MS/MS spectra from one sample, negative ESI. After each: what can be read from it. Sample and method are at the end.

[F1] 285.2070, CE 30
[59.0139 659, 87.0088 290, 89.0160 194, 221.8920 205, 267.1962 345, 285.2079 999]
Likely formula C16H30O4 ([M-H]-, ion C16H29O4-). The spectrum may be mixed. It comes off at 783 s.
Peak assignments: 59.0139 C2H3O2-; 87.0088 C3H3O3- (C13H26O lost); 267.1962 C16H27O3- (H2O lost); 285.2079 C16H29O4- precursor

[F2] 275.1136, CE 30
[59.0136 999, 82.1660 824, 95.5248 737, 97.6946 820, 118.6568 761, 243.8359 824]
The ion is C12H19O7-. A better scan would help confirm this. Some main peaks are unassigned, so the spectrum may be mixed. The spectrum may be mixed. It comes off at 783 s.

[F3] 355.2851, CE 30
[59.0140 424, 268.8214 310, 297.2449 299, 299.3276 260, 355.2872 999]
The ion is C21H39O4-. The spectrum may be mixed. It comes off at 784 s.

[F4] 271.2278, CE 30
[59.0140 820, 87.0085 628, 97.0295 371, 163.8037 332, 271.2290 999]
[M-H]- of C16H32O3; a weak lead is 3-Hydroxyhexadecanoic acid, CCCCCCCCCCCCCC(O)CC(=O)O or something close to it. The spectrum may be mixed. It comes off at 784 s.
Candidates for C16H32O3 [M-H]-, with the chance of each: 3-Hydroxyhexadecanoic acid, CCCCCCCCCCCCCC(O)CC(=O)O: 0.38; other: 0.62
Peak assignments: 59.0140 C2H3O2-; 87.0085 C3H3O3- (C13H28 lost); 97.0295 C5H5O2- (C11H26O lost); 271.2290 C16H31O3- precursor

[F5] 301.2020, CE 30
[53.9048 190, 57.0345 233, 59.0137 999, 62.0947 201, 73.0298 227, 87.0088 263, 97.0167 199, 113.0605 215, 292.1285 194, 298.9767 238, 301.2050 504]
Tentative formulas, best first: C16H29O5- 0.68. Under C16H29O5-: fragment formulas: 113.0605 C6H9O2-, 87.0088 C3H3O3-, 73.0298 C3H5O2-, 59.0137 C2H3O2-, 57.0345 C3H5O-. The spectrum may be mixed. It comes off at 791 s.

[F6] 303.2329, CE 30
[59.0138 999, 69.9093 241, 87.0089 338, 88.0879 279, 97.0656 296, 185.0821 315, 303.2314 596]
Tentative composition C20H31O2-. Possibly formed in the source. The spectrum may be mixed. It comes off at 791 s.
Peak assignments: 59.0138 C2H3O2-; 97.0656 C6H9O-; 303.2314 C20H31O2- precursor

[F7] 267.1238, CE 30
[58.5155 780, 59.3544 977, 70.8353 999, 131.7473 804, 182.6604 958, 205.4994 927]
Tentative composition C14H19O5-. Another ion of the same compound would help confirm this. The spectrum may be mixed. It comes off at 797 s.

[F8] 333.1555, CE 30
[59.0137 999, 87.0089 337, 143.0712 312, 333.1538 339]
Tentative composition C15H25O8-. It comes off at 800 s.
Peak assignments: 59.0137 C2H3O2-; 87.0089 C3H3O3-; 143.0712 C7H11O3- (C8H14O5 lost); 333.1538 C15H25O8- precursor

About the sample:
Organism: Caenorhabditis elegans
Instrument: Thermo Orbitrap ID-X Tribrid
Study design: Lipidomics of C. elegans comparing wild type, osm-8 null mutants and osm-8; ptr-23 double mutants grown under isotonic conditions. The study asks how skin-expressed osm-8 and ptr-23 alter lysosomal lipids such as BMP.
Run details: genotype: osm-8(dr170) ptr-23(dr180) double mutant; method: negative mode lipidomics, C18; material: whole worms (day 1 adults); medium: NGM plates with OP50, 51 mM NaCl; time: day 1 adult
Data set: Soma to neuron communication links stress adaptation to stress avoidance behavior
